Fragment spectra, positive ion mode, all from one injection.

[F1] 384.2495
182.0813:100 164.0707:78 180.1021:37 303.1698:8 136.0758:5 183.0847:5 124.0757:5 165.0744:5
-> Ion formula probably C19H34N3O5+. A better scan would help confirm this. Estimated probability 0.75. Retention time: 3.4 min.
Peak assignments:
  124.0757: C7H10NO+
  136.0758: C8H10NO+
  164.0707: C9H10NO2+
  180.1021: C10H14NO2+
  182.0813: C9H12NO3+
  303.1698: C17H23N2O3+ (C2H11NO2 lost)

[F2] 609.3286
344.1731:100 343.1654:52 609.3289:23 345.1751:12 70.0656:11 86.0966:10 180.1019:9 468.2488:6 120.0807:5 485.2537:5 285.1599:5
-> Ion formula probably C33H45N4O7+. Estimated probability 0.50. Retention time: 3.4 min.
Peak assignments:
  70.0656: C4H8N+
  86.0966: C5H12N+
  120.0807: C8H10N+
  180.1019: C10H14NO2+
  285.1599: C17H21N2O2+
  343.1654: C19H23N2O4+
  344.1731: C19H24N2O4+•
  468.2488: C26H34N3O5+
  485.2537: C28H37O7+
  609.3289: C33H45N4O7+ precursor

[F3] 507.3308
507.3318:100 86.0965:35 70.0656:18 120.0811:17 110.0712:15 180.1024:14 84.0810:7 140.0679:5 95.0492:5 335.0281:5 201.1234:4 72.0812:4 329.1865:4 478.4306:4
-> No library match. No confident formula. Low-mass fragments fit 120.0811 C8H10N+, 110.0712 C5H8N3+, 95.0492 C6H7O+, 86.0965 C5H12N+, 84.0810 C5H10N+, 72.0812 C4H10N+, 70.0656 C4H8N+. Commonly read as 120.0811 (phenylalanine immonium), 110.0712 (histidine immonium), 86.0965 (leucine or isoleucine immonium), though other structures fit. Retention time: 3.4 min.

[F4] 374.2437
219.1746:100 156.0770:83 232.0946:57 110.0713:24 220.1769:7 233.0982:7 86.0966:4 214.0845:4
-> Ion C21H32N3O3+, likely [M+H]+ of C21H31N3O3; structure open. Class: Carboxylic acids and derivatives. A better scan would help confirm this. Estimated probability 0.92. Retention time: 3.4 min.
Peak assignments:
  86.0966: C5H12N+
  110.0713: C5H8N3+
  156.0770: C6H10N3O2+
  219.1746: C15H23O+
Candidates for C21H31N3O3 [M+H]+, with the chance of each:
  CC(C)(C)c1cc(CNC(Cc2cnc[nH]2)C(=O)O)cc(C(C)(C)C)c1O (in silico) 0.18
  something else 0.82

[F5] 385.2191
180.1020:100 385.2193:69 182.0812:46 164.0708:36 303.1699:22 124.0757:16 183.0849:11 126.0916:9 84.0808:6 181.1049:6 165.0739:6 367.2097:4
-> Ion formula probably C18H34NaO7+. This ion alone may not settle the call. Much of the strong signal is not assigned to this ion. Retention time: 3.4 min.

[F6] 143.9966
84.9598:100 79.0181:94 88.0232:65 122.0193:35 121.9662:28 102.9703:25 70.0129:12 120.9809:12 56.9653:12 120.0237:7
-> Reads as inorganic or metal-containing ion. A better scan would help confirm this. Estimated probability 0.78. Retention time: 3.4 min.

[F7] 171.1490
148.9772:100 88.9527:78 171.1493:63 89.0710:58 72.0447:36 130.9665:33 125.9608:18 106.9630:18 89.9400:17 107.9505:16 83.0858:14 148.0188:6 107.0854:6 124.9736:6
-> Ion C9H19N2O+, likely [M+H]+ of C9H18N2O; structure open. Much of the strong signal is not assigned to this ion. Retention time: 3.4 min.

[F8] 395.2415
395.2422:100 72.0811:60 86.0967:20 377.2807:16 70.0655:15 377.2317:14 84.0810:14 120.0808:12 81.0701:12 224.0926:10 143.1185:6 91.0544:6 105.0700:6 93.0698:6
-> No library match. No confident formula. Mass differences fit H2O to 377.2317. Low-mass fragments fit 143.1185 C7H15N2O+, 120.0808 C8H10N+, 105.0700 C8H9+, 93.0698 C7H9+, 91.0544 C7H7+, 86.0967 C5H12N+, 84.0810 C5H10N+, 81.0701 C6H9+, 72.0811 C4H10N+, 70.0655 C4H8N+. Commonly read as 120.0808 (phenylalanine immonium), 86.0967 (leucine or isoleucine immonium), 84.0810 (lysine or pipecolate immonium), though other structures fit. Retention time: 3.5 min.

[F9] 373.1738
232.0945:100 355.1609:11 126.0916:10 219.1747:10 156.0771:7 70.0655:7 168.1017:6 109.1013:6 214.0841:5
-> Ion formula probably C18H26N2NaO5+. This ion alone may not settle the call. Estimated probability 0.80. Retention time: 3.5 min.
Peak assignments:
  70.0655: C4H8N+
  109.1013: C8H13+
  126.0916: C7H12NO+
  168.1017: C9H14NO2+
  214.0841: C11H13NNaO2+
  219.1747: C15H23O+
  232.0945: C11H15NNaO3+

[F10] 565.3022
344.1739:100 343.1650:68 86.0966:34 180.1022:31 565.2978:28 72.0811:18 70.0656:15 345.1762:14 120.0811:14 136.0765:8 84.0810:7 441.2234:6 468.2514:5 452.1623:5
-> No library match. No confident formula. Low-mass fragments fit 136.0765 C8H10NO+, 120.0811 C8H10N+, 86.0966 C5H12N+, 84.0810 C5H10N+, 72.0811 C4H10N+, 70.0656 C4H8N+. Commonly read as 86.0966 (leucine or isoleucine immonium), 70.0656 (proline immonium), though other structures fit. Retention time: 3.5 min.

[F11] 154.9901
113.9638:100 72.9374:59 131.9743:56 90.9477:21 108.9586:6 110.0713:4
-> Reads as inorganic or metal-containing ion. Estimated probability 0.80. Retention time: 3.5 min.

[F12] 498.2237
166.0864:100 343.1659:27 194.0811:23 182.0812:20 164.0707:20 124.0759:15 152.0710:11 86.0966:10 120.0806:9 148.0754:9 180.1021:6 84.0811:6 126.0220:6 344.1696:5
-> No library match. Ranked ion formulas (unconfirmed): C26H32N3O7+ (95% of fragment height). Low-mass fragments fit 152.0710 C8H10NO2+, 124.0759 C7H10NO+, 120.0806 C8H10N+, 86.0966 C5H12N+, 84.0811 C5H10N+. Retention time: 3.5 min.

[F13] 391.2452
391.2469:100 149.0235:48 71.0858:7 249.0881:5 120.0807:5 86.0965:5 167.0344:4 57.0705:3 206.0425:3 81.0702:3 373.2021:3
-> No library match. No confident formula. Low-mass fragments fit 120.0807 C8H10N+, 86.0965 C5H12N+, 81.0702 C6H9+, 71.0858 C5H11+, 57.0705 C4H9+. Retention time: 3.5 min.

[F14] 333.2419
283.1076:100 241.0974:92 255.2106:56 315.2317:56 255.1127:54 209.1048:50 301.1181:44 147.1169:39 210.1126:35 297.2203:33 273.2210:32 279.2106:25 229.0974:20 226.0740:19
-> Ion formula probably C21H33O3+. A better scan would help confirm this. Much of the strong signal is not assigned to this ion. Retention time: 3.5 min.

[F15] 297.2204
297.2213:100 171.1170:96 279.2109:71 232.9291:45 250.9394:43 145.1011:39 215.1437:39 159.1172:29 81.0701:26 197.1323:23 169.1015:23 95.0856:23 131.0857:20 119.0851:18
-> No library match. No confident formula. Mass differences fit H2O to 279.2109. Low-mass fragments fit 171.1170 C13H15+, 169.1015 C13H13+, 159.1172 C12H15+, 145.1011 C11H13+, 131.0857 C10H11+, 119.0851 C9H11+, 95.0856 C7H11+, 81.0701 C6H9+. Retention time: 3.5 min.

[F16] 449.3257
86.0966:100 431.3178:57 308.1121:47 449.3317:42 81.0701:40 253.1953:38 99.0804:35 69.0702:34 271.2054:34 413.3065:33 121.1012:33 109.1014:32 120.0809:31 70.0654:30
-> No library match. No confident formula. Low-mass fragments fit 121.1012 C9H13+, 120.0809 C8H10N+, 109.1014 C8H13+, 99.0804 C6H11O+, 86.0966 C5H12N+, 81.0701 C6H9+, 70.0654 C4H8N+, 69.0702 C5H9+. Commonly read as 120.0809 (phenylalanine immonium), 86.0966 (leucine or isoleucine immonium), 70.0654 (proline immonium), though other structures fit. Retention time: 3.5 min.

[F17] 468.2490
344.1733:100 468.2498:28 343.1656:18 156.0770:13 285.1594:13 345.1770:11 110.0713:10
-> Ion formula probably C26H34N3O5+. The call may need more than this one scan. Estimated probability 0.62. Retention time: 3.5 min.
Peak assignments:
  110.0713: C5H8N3+
  156.0770: C6H10N3O2+
  285.1594: C17H21N2O2+
  343.1656: C19H23N2O4+
  344.1733: C19H24N2O4+•
  468.2498: C26H34N3O5+ precursor

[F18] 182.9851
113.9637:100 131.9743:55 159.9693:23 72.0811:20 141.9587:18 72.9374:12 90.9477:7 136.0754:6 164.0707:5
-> Reads as inorganic or metal-containing ion. Estimated probability 0.80. Retention time: 3.5 min.

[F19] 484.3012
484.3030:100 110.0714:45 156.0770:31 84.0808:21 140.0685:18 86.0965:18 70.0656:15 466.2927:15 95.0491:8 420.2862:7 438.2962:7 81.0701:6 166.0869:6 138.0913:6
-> Ion C24H42N3O7+, likely [M+H]+ of C24H41N3O7; structure open. A better scan would help confirm this. Estimated probability 0.73. Retention time: 3.5 min.
Peak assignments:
  70.0656: C4H8N+
  81.0701: C6H9+
  84.0808: C5H10N+
  86.0965: C5H12N+
  95.0491: C6H7O+
  110.0714: C5H8N3+
  138.0913: C8H12NO+
  156.0770: C6H10N3O2+
  166.0869: C9H12NO2+
  420.2862: C23H38N3O4+ (CH2O2 + H2O lost)
  438.2962: C23H40N3O5+ (CH2O2 lost)
  466.2927: C24H40N3O6+ (H2O lost)
  484.3030: C24H42N3O7+ precursor

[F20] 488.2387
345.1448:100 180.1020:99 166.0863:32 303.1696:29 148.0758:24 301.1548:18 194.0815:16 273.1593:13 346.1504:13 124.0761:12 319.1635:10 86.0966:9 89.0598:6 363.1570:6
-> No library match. Ranked ion formulas (unconfirmed): C25H34N3O7+ (93% of fragment height). Low-mass fragments fit 124.0761 C7H10NO+, 89.0598 C4H9O2+, 86.0966 C5H12N+. Retention time: 3.5 min.

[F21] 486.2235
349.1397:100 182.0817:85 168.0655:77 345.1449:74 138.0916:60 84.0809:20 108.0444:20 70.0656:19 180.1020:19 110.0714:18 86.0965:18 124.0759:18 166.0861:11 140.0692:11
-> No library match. Ranked ion formulas (unconfirmed): C25H32N3O7+ (97% of fragment height). Low-mass fragments fit 138.0916 C8H12NO+, 124.0759 C7H10NO+, 110.0714 C5H8N3+, 108.0444 C6H6NO+, 86.0965 C5H12N+, 84.0809 C5H10N+, 70.0656 C4H8N+. Commonly read as 110.0714 (histidine immonium), 86.0965 (leucine or isoleucine immonium), 84.0809 (lysine or pipecolate immonium), though other structures fit. Retention time: 3.6 min.

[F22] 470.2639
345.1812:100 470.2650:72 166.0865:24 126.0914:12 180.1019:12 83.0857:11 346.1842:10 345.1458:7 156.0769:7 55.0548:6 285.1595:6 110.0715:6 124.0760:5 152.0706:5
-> Ion formula probably C26H36N3O5+. Possibly formed in the source. Estimated probability 0.83. Retention time: 3.6 min.
Peak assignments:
  55.0548: C4H7+
  83.0857: C6H11+
  110.0715: C5H8N3+
  124.0760: C7H10NO+
  126.0914: C7H12NO+
  152.0706: C8H10NO2+
  156.0769: C6H10N3O2+
  166.0865: C9H12NO2+
  180.1019: C10H14NO2+
  285.1595: C17H21N2O2+
  345.1458: C18H21N2O5+
  345.1812: C19H25N2O4+
  470.2650: C26H36N3O5+ precursor

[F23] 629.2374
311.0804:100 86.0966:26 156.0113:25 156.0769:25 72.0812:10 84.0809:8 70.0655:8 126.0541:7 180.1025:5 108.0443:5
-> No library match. No confident formula. Low-mass fragments fit 156.0769 C6H10N3O2+, 86.0966 C5H12N+, 84.0809 C5H10N+, 72.0812 C4H10N+, 70.0655 C4H8N+. Commonly read as 86.0966 (leucine or isoleucine immonium), though other structures fit. Retention time: 3.6 min.

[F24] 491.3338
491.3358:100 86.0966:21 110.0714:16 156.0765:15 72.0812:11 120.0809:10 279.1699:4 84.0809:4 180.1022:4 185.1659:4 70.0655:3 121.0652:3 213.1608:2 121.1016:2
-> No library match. No confident formula. Low-mass fragments fit 156.0765 C6H10N3O2+, 121.1016 C9H13+, 121.0652 C8H9O+, 120.0809 C8H10N+, 110.0714 C5H8N3+, 86.0966 C5H12N+, 84.0809 C5H10N+, 72.0812 C4H10N+, 70.0655 C4H8N+. Commonly read as 120.0809 (phenylalanine immonium), 110.0714 (histidine immonium), 86.0966 (leucine or isoleucine immonium), though other structures fit. Retention time: 3.6 min.

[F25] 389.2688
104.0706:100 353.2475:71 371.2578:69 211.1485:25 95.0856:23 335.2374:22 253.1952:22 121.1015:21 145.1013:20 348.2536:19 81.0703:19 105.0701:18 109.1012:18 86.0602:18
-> Ion formula probably C24H37O4+. Class: Steroids and steroid derivatives. Estimated probability 0.76. Retention time: 3.6 min.
Peak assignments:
  81.0703: C6H9+
  95.0856: C7H11+
  105.0701: C8H9+
  109.1012: C8H13+
  121.1015: C9H13+
  145.1013: C11H13+
  211.1485: C16H19+
  253.1952: C19H25+
  335.2374: C24H31O+ (3 H2O lost)
  353.2475: C24H33O2+ (2 H2O lost)
  371.2578: C24H35O3+ (H2O lost)

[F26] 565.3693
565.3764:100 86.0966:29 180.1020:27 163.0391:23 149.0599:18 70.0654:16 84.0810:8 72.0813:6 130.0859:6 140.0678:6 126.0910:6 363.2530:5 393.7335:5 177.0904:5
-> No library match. No confident formula. Low-mass fragments fit 86.0966 C5H12N+, 84.0810 C5H10N+, 72.0813 C4H10N+, 70.0654 C4H8N+. Commonly read as 86.0966 (leucine or isoleucine immonium), 84.0810 (lysine or pipecolate immonium), 70.0654 (proline immonium), though other structures fit. Retention time: 3.6 min.

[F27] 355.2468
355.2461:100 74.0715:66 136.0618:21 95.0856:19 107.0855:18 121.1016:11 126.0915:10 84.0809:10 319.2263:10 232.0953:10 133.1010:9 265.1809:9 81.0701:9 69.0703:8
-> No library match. No confident formula. Mass differences fit 2 H2O to 319.2263. Low-mass fragments fit 136.0618 C5H6N5+, 133.1010 C10H13+, 126.0915 C7H12NO+, 121.1016 C9H13+, 107.0855 C8H11+, 95.0856 C7H11+, 84.0809 C5H10N+, 81.0701 C6H9+, 74.0715 C2H8N3+, 69.0703 C5H9+. Commonly read as 136.0618 (protonated adenine), 84.0809 (lysine or pipecolate immonium), though other structures fit. Retention time: 3.6 min.

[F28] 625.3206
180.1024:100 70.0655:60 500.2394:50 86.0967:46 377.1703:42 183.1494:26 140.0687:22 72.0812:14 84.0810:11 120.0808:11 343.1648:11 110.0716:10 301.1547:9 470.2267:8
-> Ion C33H45N4O8+, likely [M+H]+ of C33H44N4O8; structure open. Estimated probability 0.79. Retention time: 3.7 min.
Peak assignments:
  70.0655: C4H8N+
  72.0812: C4H10N+
  84.0810: C5H10N+
  86.0967: C5H12N+
  110.0716: C5H8N3+
  120.0808: C8H10N+
  140.0687: C5H8N4O+•
  180.1024: C10H14NO2+
  183.1494: C10H19N2O+
  301.1547: C17H21N2O3+
  343.1648: C19H23N2O4+
  377.1703: C19H25N2O6+
  470.2267: C25H32N3O6+
  500.2394: C26H34N3O7+

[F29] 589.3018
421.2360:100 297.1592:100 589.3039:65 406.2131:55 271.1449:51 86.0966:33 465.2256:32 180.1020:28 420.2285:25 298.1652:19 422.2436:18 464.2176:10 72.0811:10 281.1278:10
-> Ion C33H41N4O6+, likely [M+H]+ of C33H40N4O6; structure open. Estimated probability 0.72. Retention time: 3.7 min.
Peak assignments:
  72.0811: C4H10N+
  86.0966: C5H12N+
  180.1020: C10H14NO2+
  271.1449: C16H19N2O2+
  281.1278: C17H17N2O2+
  297.1592: C18H21N2O2+
  406.2131: C24H28N3O3+
  420.2285: C25H30N3O3+
  422.2436: C25H32N3O3+
  464.2176: C26H30N3O5+
  589.3039: C33H41N4O6+ precursor
Candidates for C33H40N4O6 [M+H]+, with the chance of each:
  C=CC1=C(C)C(CC2=NC(=Cc3[nH]c(CC4NC(=O)C(C)=C4CC)c(C)c3CCC(=O)O)C(CCC(=O)O)=C2C)NC1=O 0.15
  something else 0.85
